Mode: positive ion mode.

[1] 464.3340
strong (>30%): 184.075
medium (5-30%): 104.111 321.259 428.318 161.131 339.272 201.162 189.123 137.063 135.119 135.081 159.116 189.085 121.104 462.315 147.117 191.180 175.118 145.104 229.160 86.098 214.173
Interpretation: Precursor loses 2 H2O to 428.318. Fragments with one fitting formula: 147.117 C11H15+, 135.081 C9H11O+. It comes off at 5.7 min.

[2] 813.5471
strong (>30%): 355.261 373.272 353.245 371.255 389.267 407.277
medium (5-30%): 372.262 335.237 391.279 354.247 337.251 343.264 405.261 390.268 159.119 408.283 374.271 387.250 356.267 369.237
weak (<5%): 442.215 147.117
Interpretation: Composition C48H77O10+; not identified further. A better scan would help confirm this. It comes off at 5.3 min.

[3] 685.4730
strong (>30%): 210.150 [C12H20NO2+] 228.159 [C12H22NO3+] 196.134 [C11H18NO2+]
medium (5-30%): 214.142 325.211 668.451 [C35H62N3O9+] 541.339 [C29H49O9+] 211.152 669.454 [C35H63N3O9+•] 326.211 333.235 [C23H29N2+] 328.211 441.295 200.168 314.195 [C11H28N3O7+] 555.357 455.314 [C24H43N2O6+] 379.278 229.166 [C10H21N4O2+] 100.118 353.264 [C16H37N2O6+] 542.349 [C32H48NO6+]
Interpretation: Ion C35H65N4O9+, likely [M+NH4]+ of C35H61N3O9; structure open. Class: Peptidomimetics. It comes off at 8.4 min.
Candidates for C35H61N3O9 [M+NH4]+, with the chance of each: 0.10 Enniatin A1, CCC(C)C1C(=O)OC(C(C)C)C(=O)N(C)C(C(C)CC)C(=O)OC(C(C)C)C(=O)N(C)C(C(C)C)C(=O)OC(C(C)C)C(=O)N1C; 0.03 CCC(C)C1C(=O)OC(C(C)C)C(=O)N(C)C(CC(C)C)C(=O)OC(C(C)C)C(=O)N(C)C(C(C)C)C(=O)OC(C(C)C)C(=O)N1C; 0.87 something else

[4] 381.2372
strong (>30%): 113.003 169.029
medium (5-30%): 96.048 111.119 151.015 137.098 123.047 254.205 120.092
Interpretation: Best ion formula, uncertain: C18H38O6P+. Much of the strong signal is not assigned to this ion. It comes off at 7.1 min.

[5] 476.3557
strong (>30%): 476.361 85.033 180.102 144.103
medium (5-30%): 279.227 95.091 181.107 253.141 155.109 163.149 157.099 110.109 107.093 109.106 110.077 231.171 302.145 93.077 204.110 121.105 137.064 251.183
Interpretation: Fragments with one fitting formula: 163.149 C12H19+. It comes off at 4.4 min.

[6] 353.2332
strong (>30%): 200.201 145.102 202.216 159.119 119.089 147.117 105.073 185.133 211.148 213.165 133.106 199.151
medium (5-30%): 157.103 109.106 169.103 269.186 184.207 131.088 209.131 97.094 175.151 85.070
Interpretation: Fragments with one fitting formula: 147.117 C11H15+, 145.102 C11H13+. It comes off at 4.9 min.

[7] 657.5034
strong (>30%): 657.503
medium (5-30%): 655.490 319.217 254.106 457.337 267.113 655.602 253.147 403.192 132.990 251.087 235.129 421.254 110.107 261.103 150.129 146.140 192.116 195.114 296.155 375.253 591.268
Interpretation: Fragments with one fitting formula: 150.129 C10H16N+, 146.140 C5H16N5+. It comes off at 10.6 min.

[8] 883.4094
strong (>30%): 617.249 618.248 323.090
medium (5-30%): 589.251 615.228 439.188 593.332 355.261 538.280 462.278 883.402 180.104 298.097 293.150 263.140 [C14H19N2O3+] 480.269 137.062 440.182 590.238 616.246 325.201 619.244
Interpretation: Best ion formula, uncertain: C49H55N8O8+. It comes off at 4.5 min.
Candidates for C49H54N8O8 [M+H]+, with the chance of each: 0.25 Velpatasvir, COCC1CC(c2ncc(-c3ccc4c(c3)COc3cc5c(ccc6nc(C7CCC(C)N7C(=O)C(NC(=O)OC)C(C)C)[nH]c65)cc3-4)[nH]2)N(C(=O)C(NC(=O)OC)c2ccccc2)C1; 0.75 something else

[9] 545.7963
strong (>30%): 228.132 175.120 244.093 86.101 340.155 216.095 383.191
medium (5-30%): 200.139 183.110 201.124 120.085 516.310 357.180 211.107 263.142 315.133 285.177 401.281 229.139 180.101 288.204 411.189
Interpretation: No confident match or formula. It comes off at 4.0 min.

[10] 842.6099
strong (>30%): 414.297 415.302
medium (5-30%): 357.275 432.310 450.319 [C33H40N+] 397.309 433.311 [C30H41O2+] 451.324 [C30H43O3+] 339.267 431.273 [C33H35+] 398.310 221.156 395.305
weak (<5%): 359.238 [C26H31O+] 373.271 177.059 257.217 416.315 387.271 149.132 187.149 506.308
Interpretation: Best ion formula, uncertain: C50H84NO9+. Another ion of the same compound would help confirm this. It comes off at 5.6 min.

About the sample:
Organism or sample type: Mus musculus
Acquired on: maXis 4G
Run details: material: colon; extract: methanol-water (7:3); treatment: taurocholic acid gavage
Title: Bile acids gavage experiment
MassIVE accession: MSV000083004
